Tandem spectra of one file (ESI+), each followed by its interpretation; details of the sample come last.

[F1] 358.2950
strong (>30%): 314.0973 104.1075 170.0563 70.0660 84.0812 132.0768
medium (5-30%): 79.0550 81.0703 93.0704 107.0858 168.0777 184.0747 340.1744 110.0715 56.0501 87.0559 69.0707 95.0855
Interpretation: Ion formula probably C20H40NO4+. This scan alone may not settle the call. Eluted at 3.4 min.
Peak formulas, by exact mass: 69.0707 C5H9+ | 79.0550 C6H7+ | 81.0703 C6H9+ | 93.0704 C7H9+ | 95.0855 C7H11+ | 107.0858 C8H11+

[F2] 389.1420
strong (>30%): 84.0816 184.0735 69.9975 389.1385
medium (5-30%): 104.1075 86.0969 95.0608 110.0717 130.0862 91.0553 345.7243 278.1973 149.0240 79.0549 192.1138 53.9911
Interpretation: By mass alone: 104.1075 C5H14NO+, 95.0608 C5H7N2+, 91.0553 C7H7+, 86.0969 C5H12N+, 84.0816 C5H10N+, 79.0549 C6H7+. Possible markers: 104.1075 (choline), 84.0816 (lysine or pipecolate immonium). No confident formula. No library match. Eluted at 3.4 min.

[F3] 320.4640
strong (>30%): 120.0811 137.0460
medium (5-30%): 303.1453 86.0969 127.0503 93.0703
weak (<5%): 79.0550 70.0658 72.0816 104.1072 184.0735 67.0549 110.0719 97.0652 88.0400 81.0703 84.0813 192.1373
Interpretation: By mass alone: 120.0811 C8H10N+, 93.0703 C7H9+, 86.0969 C5H12N+. Possible markers: 120.0811 (phenylalanine immonium). No confident formula. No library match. Eluted at 3.4 min.

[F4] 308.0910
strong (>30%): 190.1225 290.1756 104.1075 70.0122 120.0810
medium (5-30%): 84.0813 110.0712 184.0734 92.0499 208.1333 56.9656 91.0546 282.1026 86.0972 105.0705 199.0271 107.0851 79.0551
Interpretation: Ion formula probably C17H11N5Na+. This scan alone may not settle the call. Eluted at 3.4 min.

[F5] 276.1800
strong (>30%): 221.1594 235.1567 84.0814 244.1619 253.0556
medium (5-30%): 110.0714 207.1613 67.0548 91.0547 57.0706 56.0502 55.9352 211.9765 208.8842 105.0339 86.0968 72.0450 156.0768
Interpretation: Ion formula C13H26NO5+; adduct and structure open. This scan alone may not settle the call. Some main peaks are unassigned, so the spectrum may be mixed. Eluted at 3.4 min.

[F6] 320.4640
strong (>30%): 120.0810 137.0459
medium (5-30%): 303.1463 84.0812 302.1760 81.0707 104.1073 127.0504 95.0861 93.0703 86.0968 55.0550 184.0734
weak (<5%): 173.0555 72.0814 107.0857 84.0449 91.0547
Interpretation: By mass alone: 120.0810 C8H10N+, 104.1073 C5H14NO+, 95.0861 C7H11+, 93.0703 C7H9+, 86.0968 C5H12N+, 84.0812 C5H10N+, 81.0707 C6H9+, 55.0550 C4H7+. Possible markers: 120.0810 (phenylalanine immonium). No confident formula. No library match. Eluted at 3.5 min.

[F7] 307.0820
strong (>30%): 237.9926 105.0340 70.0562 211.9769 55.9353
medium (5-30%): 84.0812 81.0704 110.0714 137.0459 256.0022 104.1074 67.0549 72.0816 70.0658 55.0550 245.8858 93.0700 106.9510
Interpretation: By mass alone: 104.1074 C5H14NO+, 93.0700 C7H9+, 84.0812 C5H10N+, 81.0704 C6H9+, 72.0816 C4H10N+, 70.0658 C4H8N+, 67.0549 C5H7+, 55.0550 C4H7+. Possible markers: 104.1074 (choline), 84.0812 (lysine or pipecolate immonium), 70.0658 (proline immonium). No confident formula. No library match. Eluted at 3.5 min.

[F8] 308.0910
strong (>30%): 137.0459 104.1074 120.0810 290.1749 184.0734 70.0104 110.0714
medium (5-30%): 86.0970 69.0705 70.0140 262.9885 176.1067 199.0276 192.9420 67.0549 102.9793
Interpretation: By mass alone: 120.0810 C8H10N+, 104.1074 C5H14NO+, 86.0970 C5H12N+, 69.0705 C5H9+, 67.0549 C5H7+. Possible markers: 120.0810 (phenylalanine immonium), 104.1074 (choline). No confident formula. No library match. Eluted at 3.5 min.

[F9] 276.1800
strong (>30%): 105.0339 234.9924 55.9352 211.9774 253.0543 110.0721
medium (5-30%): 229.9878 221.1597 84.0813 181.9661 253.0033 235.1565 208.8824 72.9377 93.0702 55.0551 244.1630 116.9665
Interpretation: Ion formula C13H26NO5+; adduct and structure open. This scan alone may not settle the call. Some main peaks are unassigned, so the spectrum may be mixed. Eluted at 3.5 min.

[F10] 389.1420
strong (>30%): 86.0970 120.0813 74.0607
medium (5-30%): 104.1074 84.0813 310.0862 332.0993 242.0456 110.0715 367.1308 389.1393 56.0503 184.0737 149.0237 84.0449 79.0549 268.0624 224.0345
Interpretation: By mass alone: 120.0813 C8H10N+, 104.1074 C5H14NO+, 86.0970 C5H12N+, 84.0813 C5H10N+, 84.0449 C4H6NO+, 79.0549 C6H7+, 74.0607 C3H8NO+, 56.0503 C3H6N+. Possible markers: 120.0813 (phenylalanine immonium), 104.1074 (choline), 84.0813 (lysine or pipecolate immonium). No confident formula. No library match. Eluted at 3.5 min.

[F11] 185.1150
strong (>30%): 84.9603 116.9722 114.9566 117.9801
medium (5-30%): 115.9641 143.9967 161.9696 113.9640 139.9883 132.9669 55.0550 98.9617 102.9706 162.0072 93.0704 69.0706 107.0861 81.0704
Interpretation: Likely inorganic or metal-containing ion. This scan alone may not settle the call. Eluted at 3.5 min.

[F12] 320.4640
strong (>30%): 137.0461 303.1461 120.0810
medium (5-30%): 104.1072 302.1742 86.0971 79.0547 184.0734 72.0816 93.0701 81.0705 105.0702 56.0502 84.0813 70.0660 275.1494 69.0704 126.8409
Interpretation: By mass alone: 120.0810 C8H10N+, 105.0702 C8H9+, 104.1072 C5H14NO+, 93.0701 C7H9+, 86.0971 C5H12N+, 84.0813 C5H10N+, 81.0705 C6H9+, 79.0547 C6H7+, 72.0816 C4H10N+, 70.0660 C4H8N+, 69.0704 C5H9+, 56.0502 C3H6N+. Possible markers: 120.0810 (phenylalanine immonium), 104.1072 (choline). No confident formula. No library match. Eluted at 3.5 min.

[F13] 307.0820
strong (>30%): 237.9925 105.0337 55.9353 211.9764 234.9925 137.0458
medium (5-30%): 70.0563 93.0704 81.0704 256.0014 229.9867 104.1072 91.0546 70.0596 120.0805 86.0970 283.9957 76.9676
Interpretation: Ion formula probably C16H11N4O3+. The call may need more than this one scan. Eluted at 3.5 min.

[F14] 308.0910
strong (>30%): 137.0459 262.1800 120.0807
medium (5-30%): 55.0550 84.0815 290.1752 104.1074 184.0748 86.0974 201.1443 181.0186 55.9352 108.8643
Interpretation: Ion formula probably C17H11N5Na+. This scan alone may not settle the call. Eluted at 3.5 min.

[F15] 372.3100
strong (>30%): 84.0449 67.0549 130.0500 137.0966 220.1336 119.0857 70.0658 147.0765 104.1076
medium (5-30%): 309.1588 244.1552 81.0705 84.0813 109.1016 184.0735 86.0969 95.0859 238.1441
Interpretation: Ion formula probably C21H42NO4+. The call may need more than this one scan. Eluted at 3.5 min.
Peak formulas, by exact mass: 67.0549 C5H7+ | 70.0658 C4H8N+ | 81.0705 C6H9+ | 84.0449 C4H6NO+ | 84.0813 C5H10N+ | 86.0969 C5H12N+ | 95.0859 C7H11+ | 104.1076 C5H14NO+ | 109.1016 C8H13+ | 119.0857 C9H11+ | 130.0500 C5H8NO3+ | 137.0966 C9H13O+ | 244.1552 C12H22NO4+

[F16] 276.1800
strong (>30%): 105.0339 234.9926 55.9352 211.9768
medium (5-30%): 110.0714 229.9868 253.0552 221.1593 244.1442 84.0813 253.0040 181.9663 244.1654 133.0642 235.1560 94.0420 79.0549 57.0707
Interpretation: Ion formula C13H26NO5+; adduct and structure open. This scan alone may not settle the call. Some main peaks are unassigned, so the spectrum may be mixed. Eluted at 3.5 min.

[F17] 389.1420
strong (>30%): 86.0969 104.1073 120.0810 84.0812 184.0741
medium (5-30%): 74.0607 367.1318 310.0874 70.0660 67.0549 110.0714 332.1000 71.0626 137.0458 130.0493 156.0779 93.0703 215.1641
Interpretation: By mass alone: 120.0810 C8H10N+, 104.1073 C5H14NO+, 93.0703 C7H9+, 86.0969 C5H12N+, 84.0812 C5H10N+, 74.0607 C3H8NO+, 70.0660 C4H8N+, 67.0549 C5H7+. Possible markers: 120.0810 (phenylalanine immonium), 104.1073 (choline), 84.0812 (lysine or pipecolate immonium). No confident formula. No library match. Eluted at 3.5 min.

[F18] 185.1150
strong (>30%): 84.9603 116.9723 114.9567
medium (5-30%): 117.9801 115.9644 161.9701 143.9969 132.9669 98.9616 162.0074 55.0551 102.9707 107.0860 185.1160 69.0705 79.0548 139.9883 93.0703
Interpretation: Likely inorganic or metal-containing ion. This scan alone may not settle the call. Eluted at 3.5 min.

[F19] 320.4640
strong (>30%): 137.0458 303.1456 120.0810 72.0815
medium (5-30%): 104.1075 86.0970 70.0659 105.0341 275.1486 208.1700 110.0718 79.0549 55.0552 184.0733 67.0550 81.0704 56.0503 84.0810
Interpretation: By mass alone: 120.0810 C8H10N+, 104.1075 C5H14NO+, 86.0970 C5H12N+, 84.0810 C5H10N+, 81.0704 C6H9+, 79.0549 C6H7+, 72.0815 C4H10N+, 70.0659 C4H8N+, 67.0550 C5H7+, 56.0503 C3H6N+, 55.0552 C4H7+. Possible markers: 120.0810 (phenylalanine immonium), 104.1075 (choline). No confident formula. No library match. Eluted at 3.5 min.

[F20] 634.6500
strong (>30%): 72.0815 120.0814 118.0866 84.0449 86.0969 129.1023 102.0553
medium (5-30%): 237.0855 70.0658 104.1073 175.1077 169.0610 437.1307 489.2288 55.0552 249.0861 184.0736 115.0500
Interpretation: Formula candidates: C42H84NO2+, score 0.66. Assuming C42H84NO2+: peaks explained: 120.0814 C8H10N+, 118.0866 C5H12NO2+, 104.1073 C5H14NO+, 102.0553 C4H8NO2+, 86.0969 C5H12N+, 84.0449 C4H6NO+, 72.0815 C4H10N+, 70.0658 C4H8N+, 55.0552 C4H7+. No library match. Eluted at 3.5 min.

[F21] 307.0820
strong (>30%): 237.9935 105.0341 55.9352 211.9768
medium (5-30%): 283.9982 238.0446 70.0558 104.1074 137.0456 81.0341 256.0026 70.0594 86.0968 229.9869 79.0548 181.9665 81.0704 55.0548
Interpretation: By mass alone: 104.1074 C5H14NO+, 86.0968 C5H12N+, 81.0704 C6H9+, 79.0548 C6H7+, 55.0548 C4H7+. Possible markers: 104.1074 (choline), 86.0968 (leucine or isoleucine immonium). No confident formula. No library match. Eluted at 3.5 min.

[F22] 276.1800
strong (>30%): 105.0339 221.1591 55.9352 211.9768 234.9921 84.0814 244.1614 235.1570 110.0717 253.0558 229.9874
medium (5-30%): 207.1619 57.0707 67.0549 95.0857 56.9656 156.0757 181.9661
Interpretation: Ion formula C13H26NO5+; adduct and structure open. This scan alone may not settle the call. Some main peaks are unassigned, so the spectrum may be mixed. Eluted at 3.5 min.

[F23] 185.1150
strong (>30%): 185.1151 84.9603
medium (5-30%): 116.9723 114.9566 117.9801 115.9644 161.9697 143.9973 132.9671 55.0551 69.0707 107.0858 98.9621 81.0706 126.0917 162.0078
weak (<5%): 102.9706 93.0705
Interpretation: Likely inorganic or metal-containing ion. This scan alone may not settle the call. Eluted at 3.5 min.

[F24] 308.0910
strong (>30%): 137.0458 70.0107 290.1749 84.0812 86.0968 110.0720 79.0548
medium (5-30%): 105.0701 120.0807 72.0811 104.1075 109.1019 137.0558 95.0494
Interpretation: Ion formula probably C17H11N5Na+. This scan alone may not settle the call. Eluted at 3.5 min.

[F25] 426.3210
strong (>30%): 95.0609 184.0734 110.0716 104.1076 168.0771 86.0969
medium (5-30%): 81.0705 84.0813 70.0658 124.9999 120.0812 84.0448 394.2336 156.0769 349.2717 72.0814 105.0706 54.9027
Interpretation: By mass alone: 120.0812 C8H10N+, 105.0706 C8H9+, 104.1076 C5H14NO+, 95.0609 C5H7N2+, 86.0969 C5H12N+, 84.0813 C5H10N+, 84.0448 C4H6NO+, 81.0705 C6H9+, 72.0814 C4H10N+, 70.0658 C4H8N+. Possible markers: 104.1076 (choline), 84.0813 (lysine or pipecolate immonium). No confident formula. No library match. Eluted at 3.5 min.

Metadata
Species: Papio
Mass spectrometer: Q Exactive
Preparation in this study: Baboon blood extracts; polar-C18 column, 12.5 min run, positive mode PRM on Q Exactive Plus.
Material: blood
Method: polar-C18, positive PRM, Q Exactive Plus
Project: Massive UTEP BB Pos PRM 04192019
